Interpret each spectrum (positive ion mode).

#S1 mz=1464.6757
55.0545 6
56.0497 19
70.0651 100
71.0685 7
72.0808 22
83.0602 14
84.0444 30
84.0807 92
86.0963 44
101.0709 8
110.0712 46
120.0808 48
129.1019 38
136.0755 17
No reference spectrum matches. Formula: undetermined. Low-mass fragments fit 136.0755 C8H10NO+, 129.1019 C6H13N2O+, 120.0808 C8H10N+, 110.0712 C5H8N3+, 101.0709 C4H9N2O+, 86.0963 C5H12N+, 84.0807 C5H10N+, 84.0444 C4H6NO+, 83.0602 C4H7N2+, 72.0808 C4H10N+, 70.0651 C4H8N+, 56.0497 C3H6N+, 55.0545 C4H7+. Possible markers: 136.0755 (tyrosine immonium), 120.0808 (phenylalanine immonium), 110.0712 (histidine immonium). Retention 7.0 min.

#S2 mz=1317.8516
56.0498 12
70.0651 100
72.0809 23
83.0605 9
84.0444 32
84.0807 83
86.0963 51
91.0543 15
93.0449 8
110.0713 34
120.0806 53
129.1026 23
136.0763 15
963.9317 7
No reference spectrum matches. Formula: undetermined. Low-mass fragments fit 129.1026 C6H13N2O+, 120.0806 C8H10N+, 110.0713 C5H8N3+, 93.0449 C5H5N2+, 91.0543 C7H7+, 86.0963 C5H12N+, 84.0807 C5H10N+, 84.0444 C4H6NO+, 83.0605 C4H7N2+, 72.0809 C4H10N+, 70.0651 C4H8N+, 56.0498 C3H6N+. Possible markers: 120.0806 (phenylalanine immonium), 110.0713 (histidine immonium), 86.0963 (leucine or isoleucine immonium). Retention 6.1 min.

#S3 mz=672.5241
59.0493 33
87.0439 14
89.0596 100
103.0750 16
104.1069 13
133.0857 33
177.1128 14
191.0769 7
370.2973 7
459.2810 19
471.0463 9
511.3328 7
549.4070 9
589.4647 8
C34H74NO11+; most likely C34H70O11 as [M+NH4]+. No structure assigned. Likely class: Organooxygen compounds. Retention 8.8 min.
Annotated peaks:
59.0493 C3H7O+
87.0439 C4H7O2+
89.0596 C4H9O2+
103.0750 C5H11O2+
133.0857 C6H13O3+
177.1128 C8H17O4+
459.2810 C20H43O11+
Possible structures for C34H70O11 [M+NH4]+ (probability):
CCCCCCCCCCCCCCOCCOCCOCCOCCOCCOCCOCCOCCOCCOCCO 28%
CCCCCCCCCCCCC(C)OCCOCCOCCOCCOCCOCCOCCOCCOCCOCCO (in silico) 5%
something else 67%

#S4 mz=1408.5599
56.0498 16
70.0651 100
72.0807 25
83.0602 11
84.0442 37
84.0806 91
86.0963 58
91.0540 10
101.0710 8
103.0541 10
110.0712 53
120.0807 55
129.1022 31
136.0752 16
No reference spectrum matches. Formula: undetermined. Low-mass fragments fit 136.0752 C8H10NO+, 129.1022 C6H13N2O+, 120.0807 C8H10N+, 110.0712 C5H8N3+, 103.0541 C8H7+, 101.0710 C4H9N2O+, 91.0540 C7H7+, 86.0963 C5H12N+, 84.0806 C5H10N+, 84.0442 C4H6NO+, 83.0602 C4H7N2+, 72.0807 C4H10N+, 70.0651 C4H8N+, 56.0498 C3H6N+. Possible markers: 136.0752 (tyrosine immonium), 120.0807 (phenylalanine immonium), 110.0712 (histidine immonium). Retention 5.6 min.

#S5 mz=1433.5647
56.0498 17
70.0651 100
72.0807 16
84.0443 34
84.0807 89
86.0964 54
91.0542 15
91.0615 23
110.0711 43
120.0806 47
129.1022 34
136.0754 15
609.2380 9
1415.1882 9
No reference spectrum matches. Formula: undetermined. Low-mass fragments fit 136.0754 C8H10NO+, 129.1022 C6H13N2O+, 120.0806 C8H10N+, 110.0711 C5H8N3+, 91.0542 C7H7+, 86.0964 C5H12N+, 84.0807 C5H10N+, 84.0443 C4H6NO+, 72.0807 C4H10N+, 70.0651 C4H8N+, 56.0498 C3H6N+. Possible markers: 120.0806 (phenylalanine immonium), 110.0711 (histidine immonium), 86.0964 (leucine or isoleucine immonium). Retention 6.8 min.

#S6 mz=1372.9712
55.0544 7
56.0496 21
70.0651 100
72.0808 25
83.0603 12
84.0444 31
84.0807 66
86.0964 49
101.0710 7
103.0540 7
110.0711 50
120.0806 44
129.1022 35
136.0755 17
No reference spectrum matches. Formula: undetermined. Low-mass fragments fit 136.0755 C8H10NO+, 129.1022 C6H13N2O+, 120.0806 C8H10N+, 110.0711 C5H8N3+, 103.0540 C8H7+, 101.0710 C4H9N2O+, 86.0964 C5H12N+, 84.0807 C5H10N+, 84.0444 C4H6NO+, 83.0603 C4H7N2+, 72.0808 C4H10N+, 70.0651 C4H8N+, 56.0496 C3H6N+, 55.0544 C4H7+. Possible markers: 136.0755 (tyrosine immonium), 120.0806 (phenylalanine immonium), 110.0711 (histidine immonium). Retention 6.8 min.

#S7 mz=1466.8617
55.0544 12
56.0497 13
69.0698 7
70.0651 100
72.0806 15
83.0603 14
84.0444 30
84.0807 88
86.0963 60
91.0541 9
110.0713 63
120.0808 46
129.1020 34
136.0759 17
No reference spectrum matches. Formula: undetermined. Low-mass fragments fit 136.0759 C8H10NO+, 129.1020 C6H13N2O+, 120.0808 C8H10N+, 110.0713 C5H8N3+, 91.0541 C7H7+, 86.0963 C5H12N+, 84.0807 C5H10N+, 84.0444 C4H6NO+, 83.0603 C4H7N2+, 72.0806 C4H10N+, 70.0651 C4H8N+, 69.0698 C5H9+, 56.0497 C3H6N+, 55.0544 C4H7+. Possible markers: 136.0759 (tyrosine immonium), 120.0808 (phenylalanine immonium), 110.0713 (histidine immonium). Retention 6.2 min.

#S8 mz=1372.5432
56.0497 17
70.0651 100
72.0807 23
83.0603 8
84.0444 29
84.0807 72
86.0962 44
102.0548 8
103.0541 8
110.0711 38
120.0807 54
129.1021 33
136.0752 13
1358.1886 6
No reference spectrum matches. Formula: undetermined. Low-mass fragments fit 136.0752 C8H10NO+, 129.1021 C6H13N2O+, 120.0807 C8H10N+, 110.0711 C5H8N3+, 103.0541 C8H7+, 102.0548 C4H8NO2+, 86.0962 C5H12N+, 84.0807 C5H10N+, 84.0444 C4H6NO+, 83.0603 C4H7N2+, 72.0807 C4H10N+, 70.0651 C4H8N+, 56.0497 C3H6N+. Possible markers: 120.0807 (phenylalanine immonium), 110.0711 (histidine immonium), 86.0962 (leucine or isoleucine immonium). Retention 6.2 min.

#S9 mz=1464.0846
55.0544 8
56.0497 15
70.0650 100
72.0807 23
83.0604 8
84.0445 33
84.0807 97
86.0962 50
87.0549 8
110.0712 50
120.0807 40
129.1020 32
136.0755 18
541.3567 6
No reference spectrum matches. Formula: undetermined. Low-mass fragments fit 136.0755 C8H10NO+, 129.1020 C6H13N2O+, 120.0807 C8H10N+, 110.0712 C5H8N3+, 87.0549 C3H7N2O+, 86.0962 C5H12N+, 84.0807 C5H10N+, 84.0445 C4H6NO+, 83.0604 C4H7N2+, 72.0807 C4H10N+, 70.0650 C4H8N+, 56.0497 C3H6N+, 55.0544 C4H7+. Possible markers: 136.0755 (tyrosine immonium), 120.0807 (phenylalanine immonium), 110.0712 (histidine immonium). Retention 7.5 min.

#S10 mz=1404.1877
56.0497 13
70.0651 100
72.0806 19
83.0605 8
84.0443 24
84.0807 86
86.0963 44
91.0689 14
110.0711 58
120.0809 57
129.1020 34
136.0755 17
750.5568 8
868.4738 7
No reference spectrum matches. Formula: undetermined. Low-mass fragments fit 136.0755 C8H10NO+, 129.1020 C6H13N2O+, 120.0809 C8H10N+, 110.0711 C5H8N3+, 86.0963 C5H12N+, 84.0807 C5H10N+, 84.0443 C4H6NO+, 83.0605 C4H7N2+, 72.0806 C4H10N+, 70.0651 C4H8N+, 56.0497 C3H6N+. Possible markers: 136.0755 (tyrosine immonium), 120.0809 (phenylalanine immonium), 110.0711 (histidine immonium). Retention 6.2 min.

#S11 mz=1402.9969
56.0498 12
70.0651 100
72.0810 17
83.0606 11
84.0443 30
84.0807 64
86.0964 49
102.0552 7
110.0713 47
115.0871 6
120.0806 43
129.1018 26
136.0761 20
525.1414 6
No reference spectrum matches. Formula: undetermined. Low-mass fragments fit 136.0761 C8H10NO+, 129.1018 C6H13N2O+, 120.0806 C8H10N+, 110.0713 C5H8N3+, 102.0552 C4H8NO2+, 86.0964 C5H12N+, 84.0807 C5H10N+, 84.0443 C4H6NO+, 83.0606 C4H7N2+, 72.0810 C4H10N+, 70.0651 C4H8N+, 56.0498 C3H6N+. Possible markers: 136.0761 (tyrosine immonium), 120.0806 (phenylalanine immonium), 110.0713 (histidine immonium). Retention 6.1 min.

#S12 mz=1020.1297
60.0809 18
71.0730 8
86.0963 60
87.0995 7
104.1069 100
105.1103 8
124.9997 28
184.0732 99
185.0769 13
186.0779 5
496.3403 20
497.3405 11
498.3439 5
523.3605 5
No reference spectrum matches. Formula: undetermined. Low-mass fragments fit 104.1069 C5H14NO+, 86.0963 C5H12N+, 60.0809 C3H10N+. Possible markers: 104.1069 (choline). Retention 7.6 min.

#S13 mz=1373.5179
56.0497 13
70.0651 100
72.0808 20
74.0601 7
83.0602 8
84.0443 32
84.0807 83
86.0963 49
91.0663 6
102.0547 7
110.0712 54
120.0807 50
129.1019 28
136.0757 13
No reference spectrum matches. Formula: undetermined. Low-mass fragments fit 136.0757 C8H10NO+, 129.1019 C6H13N2O+, 120.0807 C8H10N+, 110.0712 C5H8N3+, 102.0547 C4H8NO2+, 86.0963 C5H12N+, 84.0807 C5H10N+, 84.0443 C4H6NO+, 83.0602 C4H7N2+, 74.0601 C3H8NO+, 72.0808 C4H10N+, 70.0651 C4H8N+, 56.0497 C3H6N+. Possible markers: 120.0807 (phenylalanine immonium), 110.0712 (histidine immonium), 86.0963 (leucine or isoleucine immonium). Retention 6.0 min.

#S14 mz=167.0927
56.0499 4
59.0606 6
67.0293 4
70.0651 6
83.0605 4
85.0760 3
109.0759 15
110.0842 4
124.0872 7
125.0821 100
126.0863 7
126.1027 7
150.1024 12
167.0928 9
C7H11N4O+; most likely C7H10N4O as [M+H]+. No structure assigned. Likely class: Organonitrogen compounds. Retention 9.9 min.
Annotated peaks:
59.0606 C2H7N2+
70.0651 C4H8N+
83.0605 C4H7N2+
109.0759 C6H9N2+
124.0872 C6H10N3+
125.0821 C5H9N4+
167.0928 C7H11N4O+ (precursor)
Possible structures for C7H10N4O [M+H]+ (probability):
CC(=O)Nc1nc(C)nc(C)n1 (in silico) 9%
CC(=O)Nc1nnc(C)c(C)n1 (in silico) 5%
N-(4-amino-2-methylpyrimidin-5-yl)acetamide, CC(=O)Nc1cnc(C)nc1N 4%
something else 82%

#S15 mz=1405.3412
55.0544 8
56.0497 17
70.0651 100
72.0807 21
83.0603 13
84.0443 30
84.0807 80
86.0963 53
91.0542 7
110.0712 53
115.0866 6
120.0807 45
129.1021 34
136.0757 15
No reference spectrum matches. Formula: undetermined. Low-mass fragments fit 136.0757 C8H10NO+, 129.1021 C6H13N2O+, 120.0807 C8H10N+, 115.0866 C5H11N2O+, 110.0712 C5H8N3+, 91.0542 C7H7+, 86.0963 C5H12N+, 84.0807 C5H10N+, 84.0443 C4H6NO+, 83.0603 C4H7N2+, 72.0807 C4H10N+, 70.0651 C4H8N+, 56.0497 C3H6N+, 55.0544 C4H7+. Possible markers: 136.0757 (tyrosine immonium), 120.0807 (phenylalanine immonium), 110.0712 (histidine immonium). Retention 5.6 min.

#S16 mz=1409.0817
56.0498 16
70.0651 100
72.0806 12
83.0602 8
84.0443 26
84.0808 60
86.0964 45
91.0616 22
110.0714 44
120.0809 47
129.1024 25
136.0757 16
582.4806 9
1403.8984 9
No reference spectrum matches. Formula: undetermined. Low-mass fragments fit 136.0757 C8H10NO+, 129.1024 C6H13N2O+, 120.0809 C8H10N+, 110.0714 C5H8N3+, 86.0964 C5H12N+, 84.0808 C5H10N+, 84.0443 C4H6NO+, 83.0602 C4H7N2+, 72.0806 C4H10N+, 70.0651 C4H8N+, 56.0498 C3H6N+. Possible markers: 136.0757 (tyrosine immonium), 120.0809 (phenylalanine immonium), 110.0714 (histidine immonium). Retention 7.0 min.

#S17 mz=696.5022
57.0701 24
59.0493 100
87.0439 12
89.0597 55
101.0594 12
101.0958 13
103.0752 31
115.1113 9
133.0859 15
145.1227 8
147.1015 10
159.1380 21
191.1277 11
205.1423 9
Tentative composition C37H71NNaO9+. This ion alone may not settle the call. Retention 8.2 min.
Annotated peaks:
57.0701 C4H9+
59.0493 C3H7O+
87.0439 C4H7O2+
101.0594 C5H9O2+
101.0958 C6H13O+
103.0752 C5H11O2+
115.1113 C7H15O+
145.1227 C8H17O2+
147.1015 C7H15O3+
159.1380 C9H19O2+
191.1277 C9H19O4+
205.1423 C10H21O4+

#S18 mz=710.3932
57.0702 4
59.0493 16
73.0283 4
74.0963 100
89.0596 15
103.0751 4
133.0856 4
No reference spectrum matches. Candidate ion formulas, none certain: C33H60NO15+ (score 0.29, explains 96%). Low-mass fragments fit 89.0596 C4H9O2+, 74.0963 C4H12N+, 59.0493 C3H7O+. Possible markers: 89.0596 (polyethylene glycol unit). Retention 8.6 min.

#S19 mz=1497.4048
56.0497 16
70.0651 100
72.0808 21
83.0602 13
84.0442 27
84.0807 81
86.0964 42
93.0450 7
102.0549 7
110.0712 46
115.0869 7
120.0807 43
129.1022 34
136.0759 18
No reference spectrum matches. Formula: undetermined. Low-mass fragments fit 136.0759 C8H10NO+, 129.1022 C6H13N2O+, 120.0807 C8H10N+, 115.0869 C5H11N2O+, 110.0712 C5H8N3+, 102.0549 C4H8NO2+, 93.0450 C5H5N2+, 86.0964 C5H12N+, 84.0807 C5H10N+, 84.0442 C4H6NO+, 83.0602 C4H7N2+, 72.0808 C4H10N+, 70.0651 C4H8N+, 56.0497 C3H6N+. Possible markers: 136.0759 (tyrosine immonium), 120.0807 (phenylalanine immonium), 110.0712 (histidine immonium). Retention 5.7 min.

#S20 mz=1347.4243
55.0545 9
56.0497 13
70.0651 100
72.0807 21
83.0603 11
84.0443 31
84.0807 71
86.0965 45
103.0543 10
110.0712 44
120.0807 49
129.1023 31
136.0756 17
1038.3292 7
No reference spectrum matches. Formula: undetermined. Low-mass fragments fit 136.0756 C8H10NO+, 129.1023 C6H13N2O+, 120.0807 C8H10N+, 110.0712 C5H8N3+, 103.0543 C8H7+, 86.0965 C5H12N+, 84.0807 C5H10N+, 84.0443 C4H6NO+, 83.0603 C4H7N2+, 72.0807 C4H10N+, 70.0651 C4H8N+, 56.0497 C3H6N+, 55.0545 C4H7+. Possible markers: 136.0756 (tyrosine immonium), 120.0807 (phenylalanine immonium), 110.0712 (histidine immonium). Retention 6.8 min.

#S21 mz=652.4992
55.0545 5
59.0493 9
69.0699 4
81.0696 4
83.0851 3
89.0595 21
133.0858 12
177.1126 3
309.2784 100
Tentatively CCCCCCCCC=CCCCCCCCC(=O)OCCOCCOCCOCCOCCOCCOCCOCCO or a related isomer (C34H66O10, [M+NH4]+). Likely class: Fatty Acyls. Retention 9.1 min.
Annotated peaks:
55.0545 C4H7+
59.0493 C3H7O+
69.0699 C5H9+
309.2784 C20H37O2+
Possible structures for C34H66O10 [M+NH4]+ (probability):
CCCCCCCCC=CCCCCCCCC(=O)OCCOCCOCCOCCOCCOCCOCCOCCO 57%
something else 43%

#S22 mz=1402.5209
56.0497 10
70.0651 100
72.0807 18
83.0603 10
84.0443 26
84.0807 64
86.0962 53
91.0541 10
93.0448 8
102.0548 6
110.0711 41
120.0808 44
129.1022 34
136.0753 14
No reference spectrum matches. Formula: undetermined. Low-mass fragments fit 136.0753 C8H10NO+, 129.1022 C6H13N2O+, 120.0808 C8H10N+, 110.0711 C5H8N3+, 102.0548 C4H8NO2+, 93.0448 C5H5N2+, 91.0541 C7H7+, 86.0962 C5H12N+, 84.0807 C5H10N+, 84.0443 C4H6NO+, 83.0603 C4H7N2+, 72.0807 C4H10N+, 70.0651 C4H8N+, 56.0497 C3H6N+. Possible markers: 120.0808 (phenylalanine immonium), 110.0711 (histidine immonium), 86.0962 (leucine or isoleucine immonium). Retention 7.2 min.

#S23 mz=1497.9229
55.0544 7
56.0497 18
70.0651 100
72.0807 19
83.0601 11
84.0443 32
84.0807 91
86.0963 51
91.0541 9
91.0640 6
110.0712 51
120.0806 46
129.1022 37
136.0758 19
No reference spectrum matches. Formula: undetermined. Low-mass fragments fit 136.0758 C8H10NO+, 129.1022 C6H13N2O+, 120.0806 C8H10N+, 110.0712 C5H8N3+, 91.0541 C7H7+, 86.0963 C5H12N+, 84.0807 C5H10N+, 84.0443 C4H6NO+, 83.0601 C4H7N2+, 72.0807 C4H10N+, 70.0651 C4H8N+, 56.0497 C3H6N+, 55.0544 C4H7+. Possible markers: 136.0758 (tyrosine immonium), 120.0806 (phenylalanine immonium), 110.0712 (histidine immonium). Retention 5.6 min.

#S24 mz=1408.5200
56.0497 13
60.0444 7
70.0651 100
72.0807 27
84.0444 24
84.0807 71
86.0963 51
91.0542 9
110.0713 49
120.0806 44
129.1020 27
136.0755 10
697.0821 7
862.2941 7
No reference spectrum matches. Formula: undetermined. Low-mass fragments fit 136.0755 C8H10NO+, 129.1020 C6H13N2O+, 120.0806 C8H10N+, 110.0713 C5H8N3+, 91.0542 C7H7+, 86.0963 C5H12N+, 84.0807 C5H10N+, 84.0444 C4H6NO+, 72.0807 C4H10N+, 70.0651 C4H8N+, 60.0444 C2H6NO+, 56.0497 C3H6N+. Possible markers: 120.0806 (phenylalanine immonium), 110.0713 (histidine immonium), 86.0963 (leucine or isoleucine immonium). Retention 6.0 min.

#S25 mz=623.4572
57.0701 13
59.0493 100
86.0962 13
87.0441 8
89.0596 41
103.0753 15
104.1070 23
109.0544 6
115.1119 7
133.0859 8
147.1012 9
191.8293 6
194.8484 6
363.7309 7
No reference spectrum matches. Formula: undetermined. Low-mass fragments fit 147.1012 C7H15O3+, 133.0859 C6H13O3+, 115.1119 C7H15O+, 104.1070 C5H14NO+, 103.0753 C5H11O2+, 89.0596 C4H9O2+, 87.0441 C4H7O2+, 86.0962 C5H12N+, 59.0493 C3H7O+, 57.0701 C4H9+. Possible markers: 104.1070 (choline), 89.0596 (polyethylene glycol unit). Retention 8.2 min.

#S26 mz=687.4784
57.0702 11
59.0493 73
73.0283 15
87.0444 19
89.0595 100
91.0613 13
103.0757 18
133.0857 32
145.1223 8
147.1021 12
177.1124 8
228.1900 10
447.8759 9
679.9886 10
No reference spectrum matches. Formula: undetermined. Low-mass fragments fit 145.1223 C8H17O2+, 133.0857 C6H13O3+, 103.0757 C5H11O2+, 89.0595 C4H9O2+, 87.0444 C4H7O2+, 73.0283 C3H5O2+, 59.0493 C3H7O+, 57.0702 C4H9+. Possible markers: 133.0857 (polyethylene glycol unit), 89.0595 (polyethylene glycol unit). Retention 9.2 min.

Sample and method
Organism: Mus musculus
Instrument: Q Exactive
Genotype: wild type
Extract: 70% methanol
Material: blood serum
Data set: BAAT knockout mouse metabolome
Accession: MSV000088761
